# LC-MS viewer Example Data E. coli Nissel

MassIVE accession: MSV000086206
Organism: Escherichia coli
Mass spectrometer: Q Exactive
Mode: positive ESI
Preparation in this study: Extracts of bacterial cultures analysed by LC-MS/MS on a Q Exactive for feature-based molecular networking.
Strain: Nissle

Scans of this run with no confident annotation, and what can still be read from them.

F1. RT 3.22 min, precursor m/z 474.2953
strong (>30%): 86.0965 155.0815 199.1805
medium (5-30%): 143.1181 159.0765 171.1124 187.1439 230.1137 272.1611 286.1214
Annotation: Low-mass fragments fit 159.0765 C6H11N2O3+, 155.0815 C7H11N2O2+, 143.1181 C7H15N2O+, 86.0965 C5H12N+. Often a marker: 86.0965 (leucine or isoleucine immonium); isomers are possible. Candidate ion formulas, none certain: C26H40N3O5+ (97% of fragment height). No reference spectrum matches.

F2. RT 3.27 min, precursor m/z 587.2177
strong (>30%): 227.1003 [C8H16N2NaO4+] 383.1061 587.2172 [C22H36N4NaO13+ precursor]
medium (5-30%): 181.0946 [C7H14N2NaO2+] 182.0785 [C7H13NNaO3+] 251.1010 [C10H16N2NaO4+] 341.0958
weak (<5%): 86.0966 [C5H12N+] 269.1116 [C10H18N2NaO5+] 401.1161
Annotation: Likely Aerobactin, CC(=O)N(O)CCCCC(NC(=O)CC(O)(CC(=O)NC(CCCCN(O)C(C)=O)C(=O)O)C(=O)O)C(=O)O (C22H36N4O13, [M+Na]+). Class: Carboxylic acids and derivatives. (p = 0.74).
Structure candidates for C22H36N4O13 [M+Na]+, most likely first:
  Aerobactin, CC(=O)N(O)CCCCC(NC(=O)CC(O)(CC(=O)NC(CCCCN(O)C(C)=O)C(=O)O)C(=O)O)C(=O)O 0.74
  CC(=O)N(O)CCCCC(NC(=O)CC(O)(CC(=O)O)C(=O)NC(CCCCN(O)C(C)=O)C(=O)O)C(=O)O (in silico) 0.03
  something else 0.23

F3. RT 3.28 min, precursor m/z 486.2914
strong (>30%): 86.0965 [C5H12N+] 116.0706 [C5H10NO2+] 171.1126 [C8H15N2O2+] 254.1499 [C12H20N3O3+] 272.1608 [C12H22N3O4+] 325.2234 353.2184 [C17H29N4O4+ (C5H11NO3 lost)]
medium (5-30%): 155.1178 [C8H15N2O+] 343.2345 [C16H31N4O4+ (C6H9NO3 lost)] 371.2309
Annotation: Likely formula C22H39N5O7 ([M+H]+, ion C22H40N5O7+). A better scan would help confirm this. (p = 0.78)

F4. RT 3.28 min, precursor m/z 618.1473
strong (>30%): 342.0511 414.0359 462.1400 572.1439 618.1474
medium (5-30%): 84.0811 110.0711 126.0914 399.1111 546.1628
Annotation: Neutral losses: CH2O2 to 572.1439. Low-mass fragments fit 126.0914 C7H12NO+, 110.0711 C5H8N3+, 84.0811 C5H10N+. Often a marker: 110.0711 (histidine immonium), 84.0811 (lysine or pipecolate immonium); isomers are possible. Formula: undetermined. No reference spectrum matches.

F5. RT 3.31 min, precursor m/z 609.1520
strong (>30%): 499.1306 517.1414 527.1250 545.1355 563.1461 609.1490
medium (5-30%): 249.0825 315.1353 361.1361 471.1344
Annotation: Neutral losses: CH2O2 to 563.1461, CH2O2 + H2O to 545.1355. Candidate ion formulas, none certain: C21H29N4O17+ (97% of fragment height). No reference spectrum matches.

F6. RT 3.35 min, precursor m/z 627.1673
strong (>30%): 224.0554 [C10H10NO5+] 266.0659 [C12H12NO6+]
medium (5-30%): 137.0234 [C7H5O3+] 157.0607 [C6H9N2O3+] 178.0500 [C9H8NO3+] 179.0337 [C9H7O4+] 196.0604 [C9H10NO4+] 299.0762 [C13H15O8+] 332.0767 [C16H14NO7+] 386.1076 [C16H20NO10+]
Annotation: [M+H]+ of C26H30N2O16; a weak lead is O=C(NC(COC(=O)C(CO)NC(=O)c1cc(C2OC(CO)C(O)C(O)C2O)cc(O)c1O)C(=O)O)c1cccc(O)c1O or something close to it. (p = 0.52).
Structure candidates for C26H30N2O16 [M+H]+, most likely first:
  O=C(NC(COC(=O)C(CO)NC(=O)c1cccc(O)c1O)C(=O)O)c1cc(C2OC(CO)C(O)C(O)C2O)cc(O)c1O 0.20
  O=C(NC(COC(=O)C(CO)NC(=O)c1cc(C2OC(CO)C(O)C(O)C2O)cc(O)c1O)C(=O)O)c1cccc(O)c1O 0.12
  something else 0.68

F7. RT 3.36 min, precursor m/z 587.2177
strong (>30%): 227.1003 [C8H16N2NaO4+] 383.1060
medium (5-30%): 84.0809 [C5H10N+] 86.0966 [C5H12N+] 129.1021 [C6H13N2O+] 181.0952 [C7H14N2NaO2+] 182.0785 [C7H13NNaO3+] 213.1342 [C9H17N4O2+] 256.1289 [C11H18N3O4+] 587.2173 [C22H36N4NaO13+ precursor]
Annotation: Likely Aerobactin, CC(=O)N(O)CCCCC(NC(=O)CC(O)(CC(=O)NC(CCCCN(O)C(C)=O)C(=O)O)C(=O)O)C(=O)O (C22H36N4O13, [M+Na]+). Class: Carboxylic acids and derivatives. (p = 0.70).
Structure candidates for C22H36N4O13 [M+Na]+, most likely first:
  Aerobactin, CC(=O)N(O)CCCCC(NC(=O)CC(O)(CC(=O)NC(CCCCN(O)C(C)=O)C(=O)O)C(=O)O)C(=O)O 0.70
  CC(=O)N(O)CCCCC(NC(=O)CC(O)(CC(=O)O)C(=O)NC(CCCCN(O)C(C)=O)C(=O)O)C(=O)O (in silico) 0.03
  something else 0.27

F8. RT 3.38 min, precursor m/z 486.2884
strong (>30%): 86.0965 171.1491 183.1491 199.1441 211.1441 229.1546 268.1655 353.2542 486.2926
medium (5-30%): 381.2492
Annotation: Low-mass fragments fit 86.0965 C5H12N+. Often a marker: 86.0965 (leucine or isoleucine immonium); isomers are possible. Formula: undetermined. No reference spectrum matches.

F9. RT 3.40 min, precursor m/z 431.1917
strong (>30%): 159.0917 [C10H11N2+] 170.0600 [C11H8NO+] 245.1132 [C10H17N2O5+ (C11H10N2O lost)]
medium (5-30%): 86.0965 [C5H12N+] 130.0651 [C9H8N+] 239.1181 [C15H15N2O+ (C6H12N2O5 lost)] 256.1445 [C15H18N3O+ (C6H9NO5 lost)] 284.1394 [C16H18N3O2+ (C5H9NO4 lost)] 414.1658 [C21H24N3O6+ (NH3 lost)] 431.1907 [C21H27N4O6+ precursor]
Annotation: [M+H]+ of C21H26N4O6; a weak lead is NC(Cc1c[nH]c2ccccc12)C(=O)N1CCCC1C(=O)NC(CCC(=O)O)C(=O)O or something close to it. (p = 0.57).
Structure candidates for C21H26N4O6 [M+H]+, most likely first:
  NC(Cc1c[nH]c2ccccc12)C(=O)N1CCCC1C(=O)NC(CCC(=O)O)C(=O)O 0.57
  something else 0.43

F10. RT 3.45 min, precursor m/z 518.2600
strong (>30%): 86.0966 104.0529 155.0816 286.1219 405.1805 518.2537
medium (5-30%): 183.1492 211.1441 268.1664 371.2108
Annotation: Low-mass fragments fit 155.0816 C7H11N2O2+, 86.0966 C5H12N+. Often a marker: 86.0966 (leucine or isoleucine immonium); isomers are possible. Formula: undetermined. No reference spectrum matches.

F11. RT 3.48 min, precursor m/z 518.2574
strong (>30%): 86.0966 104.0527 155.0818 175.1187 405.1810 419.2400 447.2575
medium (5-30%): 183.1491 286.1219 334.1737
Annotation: Low-mass fragments fit 155.0818 C7H11N2O2+, 86.0966 C5H12N+. Often a marker: 86.0966 (leucine or isoleucine immonium); isomers are possible. Formula: undetermined. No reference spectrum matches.

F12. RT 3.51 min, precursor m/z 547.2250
strong (>30%): 100.0758 [C5H10NO+]
medium (5-30%): 86.0967 [C5H12N+] 128.0709 [C6H10NO2+] 142.0863 [C7H12NO2+] 245.1136 [C10H17N2O5+] 265.0820 [C12H13N2O5+] 300.1191 [C12H18N3O6+] 487.2049 [C20H31N4O10+ (C2H4O2 lost)] 505.2144 [C20H33N4O11+ (C2H2O lost)] 547.2230 [C22H35N4O12+ precursor]
Annotation: The ion is C22H35N4O12+. (p = 0.96).
Structure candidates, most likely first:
  Aerobactin, CC(=O)N(O)CCCCC(NC(=O)CC(O)(CC(=O)NC(CCCCN(O)C(C)=O)C(=O)O)C(=O)O)C(=O)O as [M+H-H2O]+ 0.30
  CC(=O)N(O)CCCCC(NC(=O)CC1(O)CC(=O)N(C(CCCCN(O)C(C)=O)C(=O)O)C1=O)C(=O)O as [M+H]+ (in silico) 0.09
  CC(=O)N(O)CCCCC(NC(=O)C=C(CC(=O)NC(CCCCN(O)C(C)=O)C(=O)O)C(=O)O)C(=O)O as [M+H]+ (in silico) 0.04
  something else 0.57

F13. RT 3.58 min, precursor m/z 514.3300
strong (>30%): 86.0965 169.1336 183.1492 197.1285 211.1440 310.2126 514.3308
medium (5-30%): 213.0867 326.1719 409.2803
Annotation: Low-mass fragments fit 169.1336 C9H17N2O+, 86.0965 C5H12N+. Often a marker: 86.0965 (leucine or isoleucine immonium); isomers are possible. Candidate ion formulas, none certain: C26H48N3O5S+ (92% of fragment height). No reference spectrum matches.

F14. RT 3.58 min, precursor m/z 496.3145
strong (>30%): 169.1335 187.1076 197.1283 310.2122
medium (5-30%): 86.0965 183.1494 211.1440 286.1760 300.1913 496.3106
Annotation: Low-mass fragments fit 86.0965 C5H12N+. Formula: undetermined. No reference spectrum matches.

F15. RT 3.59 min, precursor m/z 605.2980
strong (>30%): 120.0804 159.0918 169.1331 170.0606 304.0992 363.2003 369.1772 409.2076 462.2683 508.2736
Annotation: Low-mass fragments fit 159.0918 C10H11N2+, 120.0804 C8H10N+. Often a marker: 159.0918 (tryptophan immonium), 120.0804 (phenylalanine immonium); isomers are possible. Formula: undetermined. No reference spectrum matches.

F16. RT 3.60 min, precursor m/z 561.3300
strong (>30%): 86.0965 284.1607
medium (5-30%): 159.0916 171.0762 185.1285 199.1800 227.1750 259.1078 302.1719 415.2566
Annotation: Low-mass fragments fit 171.0762 C7H11N2O3+, 159.0916 C10H11N2+, 86.0965 C5H12N+. Often a marker: 86.0965 (leucine or isoleucine immonium); isomers are possible. Formula: undetermined. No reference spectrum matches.

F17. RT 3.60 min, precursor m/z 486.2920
strong (>30%): 86.0965 [C5H12N+] 155.0815 [C7H11N2O2+] 183.1489 [C10H19N2O+] 242.1132 [C10H16N3O4+] 355.1981 [C16H27N4O5+ (C6H13NO2 lost)] 373.2083 [C16H29N4O6+ (C6H11NO lost)] 486.2921 [C22H40N5O7+ precursor]
medium (5-30%): 201.1230 [C9H17N2O3+] 211.1449 [C11H19N2O2+] 219.1342 [C9H19N2O4+]
Annotation: Likely formula C22H39N5O7 ([M+H]+, ion C22H40N5O7+). (p = 0.82)

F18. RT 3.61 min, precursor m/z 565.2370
strong (>30%): 100.0756 [C5H10NO+] 120.0807 [C8H10N+] 130.0498 [C5H8NO3+] 147.0763 [C5H11N2O3+] 173.1284 [C8H17N2O2+] 201.1230 [C9H17N2O3+] 205.1181 [C8H17N2O4+] 272.1604 [C12H22N3O4+] 294.1447 [C14H20N3O4+]
medium (5-30%): 142.0861 [C7H12NO2+]
Annotation: Likely Aerobactin, CC(=O)N(O)CCCCC(NC(=O)CC(O)(CC(=O)NC(CCCCN(O)C(C)=O)C(=O)O)C(=O)O)C(=O)O (C22H36N4O13, [M+H]+). Class: Carboxylic acids and derivatives. (p = 0.79).
Structure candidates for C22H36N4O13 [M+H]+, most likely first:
  Aerobactin, CC(=O)N(O)CCCCC(NC(=O)CC(O)(CC(=O)NC(CCCCN(O)C(C)=O)C(=O)O)C(=O)O)C(=O)O 0.79
  something else 0.21

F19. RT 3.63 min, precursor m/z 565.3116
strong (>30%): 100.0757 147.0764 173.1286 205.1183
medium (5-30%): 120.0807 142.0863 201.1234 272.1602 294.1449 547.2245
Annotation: Low-mass fragments fit 173.1286 C8H17N2O2+, 147.0764 C5H11N2O3+, 142.0863 C7H12NO2+, 120.0807 C8H10N+, 100.0757 C5H10NO+. Often a marker: 120.0807 (phenylalanine immonium); isomers are possible. Candidate ion formulas, none certain: C29H45N2O9+ (87% of fragment height). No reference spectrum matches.

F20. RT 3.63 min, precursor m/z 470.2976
strong (>30%): 86.0965 [C5H12N+] 141.1022 [C7H13N2O+] 169.0972 [C8H13N2O2+] 183.1495 [C10H19N2O+] 282.1817 [C14H24N3O3+ (C8H16N2O3 lost)] 286.1761 [C13H24N3O4+ (C9H16N2O2 lost)] 470.2974 [C22H40N5O6+ precursor]
medium (5-30%): 157.1334 [C8H17N2O+] 211.1442 [C11H19N2O2+] 268.1646 [C13H22N3O3+]
Annotation: Likely formula C22H39N5O6 ([M+H]+, ion C22H40N5O6+). (p = 0.82)

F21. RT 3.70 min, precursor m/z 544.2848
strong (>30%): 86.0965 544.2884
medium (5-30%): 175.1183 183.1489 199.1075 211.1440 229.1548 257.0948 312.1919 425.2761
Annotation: Low-mass fragments fit 86.0965 C5H12N+. Often a marker: 86.0965 (leucine or isoleucine immonium); isomers are possible. Candidate ion formulas, none certain: C29H42N3O5S+ (90% of fragment height). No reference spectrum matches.

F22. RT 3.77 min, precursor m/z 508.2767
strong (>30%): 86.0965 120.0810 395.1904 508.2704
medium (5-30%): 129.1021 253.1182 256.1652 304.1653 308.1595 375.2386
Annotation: Low-mass fragments fit 120.0810 C8H10N+, 86.0965 C5H12N+. Often a marker: 120.0810 (phenylalanine immonium), 86.0965 (leucine or isoleucine immonium); isomers are possible. Formula: undetermined. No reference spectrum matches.

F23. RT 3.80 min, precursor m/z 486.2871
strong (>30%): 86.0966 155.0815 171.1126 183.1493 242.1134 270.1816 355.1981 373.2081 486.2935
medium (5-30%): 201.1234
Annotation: Low-mass fragments fit 155.0815 C7H11N2O2+, 86.0966 C5H12N+. Often a marker: 86.0966 (leucine or isoleucine immonium); isomers are possible. Formula: undetermined. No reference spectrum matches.

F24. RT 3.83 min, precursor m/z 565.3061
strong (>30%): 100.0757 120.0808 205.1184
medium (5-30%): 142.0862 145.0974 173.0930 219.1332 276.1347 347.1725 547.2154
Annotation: Low-mass fragments fit 145.0974 C6H13N2O2+, 120.0808 C8H10N+, 100.0757 C5H10NO+. Often a marker: 120.0808 (phenylalanine immonium); isomers are possible. Candidate ion formulas, none certain: C28H45N4O6S+ (89% of fragment height). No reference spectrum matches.

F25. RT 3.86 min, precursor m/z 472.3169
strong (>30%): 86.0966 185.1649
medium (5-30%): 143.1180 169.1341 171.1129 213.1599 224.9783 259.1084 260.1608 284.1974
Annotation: Low-mass fragments fit 171.1129 C8H15N2O2+, 169.1341 C9H17N2O+, 143.1180 C7H15N2O+, 86.0966 C5H12N+. Often a marker: 86.0966 (leucine or isoleucine immonium); isomers are possible. Candidate ion formulas, none certain: C27H42N3O4+ (93% of fragment height). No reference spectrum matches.

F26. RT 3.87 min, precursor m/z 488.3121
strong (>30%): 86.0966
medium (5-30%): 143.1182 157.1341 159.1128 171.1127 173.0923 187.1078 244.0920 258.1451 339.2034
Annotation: Low-mass fragments fit 173.0923 C7H13N2O3+, 159.1128 C7H15N2O2+, 157.1341 C8H17N2O+, 143.1182 C7H15N2O+, 86.0966 C5H12N+. Often a marker: 86.0966 (leucine or isoleucine immonium); isomers are possible. Candidate ion formulas, none certain: C27H42N3O5+ (100% of fragment height). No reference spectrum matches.

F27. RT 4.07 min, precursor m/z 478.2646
strong (>30%): 194.0449 [C9H8NO4+] 222.0398 365.1793 [C15H26N4NaO5+ (C6H11NO lost)] 478.2637 [C21H37N5NaO6+ precursor]
medium (5-30%): 86.0966 [C5H12N+] 120.0806 [C8H10N+] 148.0396 [C8H6NO2+] 166.0500 [C8H8NO3+] 177.1028 [C10H13N2O+] 262.1530 [C12H21N3NaO2+]
Annotation: [M+Na]+ of C21H37N5O6; a weak lead is CCC(C)C(NC(=O)CNC(=O)C(CC(C)C)NC(=O)C1CCCN1C(=O)CN)C(=O)O or something close to it. Class: Polypeptides. Another ion of the same compound would help confirm this. (p = 0.52)

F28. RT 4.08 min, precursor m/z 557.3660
strong (>30%): 86.0965 [C5H12N+] 157.1336 [C8H17N2O+] 185.1284 [C9H17N2O2+] 284.1965 [C14H26N3O3+] 355.2341 [C17H31N4O4+]
medium (5-30%): 171.1126 [C8H15N2O2+] 239.1753 [C13H23N2O2+] 242.1497 [C11H20N3O3+] 327.2391 [C16H31N4O3+] 369.2502 [C18H33N4O4+ (C8H16N2O3 lost)]
Annotation: Likely formula C26H48N6O7 ([M+H]+, ion C26H49N6O7+). (p = 0.90)

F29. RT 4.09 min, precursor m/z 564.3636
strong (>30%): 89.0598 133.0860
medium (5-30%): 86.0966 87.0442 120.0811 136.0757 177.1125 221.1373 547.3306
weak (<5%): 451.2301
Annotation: Low-mass fragments fit 136.0757 C8H10NO+, 133.0860 C6H13O3+, 120.0811 C8H10N+, 89.0598 C4H9O2+, 87.0442 C4H7O2+, 86.0966 C5H12N+. Often a marker: 133.0860 (polyethylene glycol unit), 89.0598 (polyethylene glycol unit), 86.0966 (leucine or isoleucine immonium); isomers are possible. Candidate ion formulas, none certain: C30H50N3O7+ (84% of fragment height). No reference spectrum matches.

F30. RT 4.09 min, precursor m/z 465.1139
strong (>30%): 224.0554 [C10H10NO5+]
medium (5-30%): 137.0233 [C7H5O3+] 150.0549 [C8H8NO2+] 178.0499 [C9H8NO3+] 196.0604 [C9H10NO4+]
weak (<5%): 157.0608 293.0770
Annotation: Tentatively 2,3-dihydroxy-N-benzoylserine dimer, O=C(NC(COC(=O)C(CO)NC(=O)c1cccc(O)c1O)C(=O)O)c1cccc(O)c1O (C20H20N2O11, [M+H]+). (p = 0.58).
Structure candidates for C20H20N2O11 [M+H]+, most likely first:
  2,3-dihydroxy-N-benzoylserine dimer, O=C(NC(COC(=O)C(CO)NC(=O)c1cccc(O)c1O)C(=O)O)c1cccc(O)c1O 0.58
  something else 0.42

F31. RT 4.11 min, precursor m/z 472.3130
strong (>30%): 86.0965 [C5H12N+]
medium (5-30%): 171.1126 [C8H15N2O2+] 197.1286 [C10H17N2O2+] 228.1344 [C10H18N3O3+] 231.1704 [C11H23N2O3+] 242.1499 [C11H20N3O3+] 245.1862 [C12H25N2O3+]
weak (<5%): 129.0656 [C5H9N2O2+] 183.1127 [C9H15N2O2+] 355.2336 [C17H31N4O4+ (C5H11NO2 lost)]
Annotation: Likely formula C22H41N5O6 ([M+H]+, ion C22H42N5O6+). (p = 0.81)

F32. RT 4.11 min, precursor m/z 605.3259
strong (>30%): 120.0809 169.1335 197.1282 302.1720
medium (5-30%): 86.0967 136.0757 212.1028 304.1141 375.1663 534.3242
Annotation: Low-mass fragments fit 136.0757 C8H10NO+, 120.0809 C8H10N+, 86.0967 C5H12N+. Often a marker: 120.0809 (phenylalanine immonium), 86.0967 (leucine or isoleucine immonium); isomers are possible. Formula: undetermined. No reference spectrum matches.

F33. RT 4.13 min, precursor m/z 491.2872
strong (>30%): 86.0965 [C5H12N+] 136.0757 [C8H10NO+] 169.1336 [C9H17N2O+] 197.1284 [C10H17N2O2+] 295.1652 [C15H23N2O4+ (C10H16N2O2 lost)] 491.2870 [C25H39N4O6+ precursor]
medium (5-30%): 183.1490 [C10H19N2O+] 233.1283 [C13H17N2O2+] 261.1234 [C14H17N2O3+] 360.1920 [C19H26N3O4+ (C6H13NO2 lost)]
Annotation: Likely formula C25H38N4O6 ([M+H]+, ion C25H39N4O6+). (p = 0.82)

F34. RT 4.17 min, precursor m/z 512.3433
strong (>30%): 86.0964 [C5H12N+] 169.1332 [C9H17N2O+] 183.1492 [C10H19N2O+] 197.1287 [C10H17N2O2+] 211.1440 [C11H19N2O2+] 229.1553 [C11H21N2O3+] 310.2124 [C16H28N3O3+] 512.3441 [C25H46N5O6+ precursor]
medium (5-30%): 185.1653 [C10H21N2O+] 324.2297
Annotation: Likely formula C25H45N5O6 ([M+H]+, ion C25H46N5O6+). (p = 0.85)
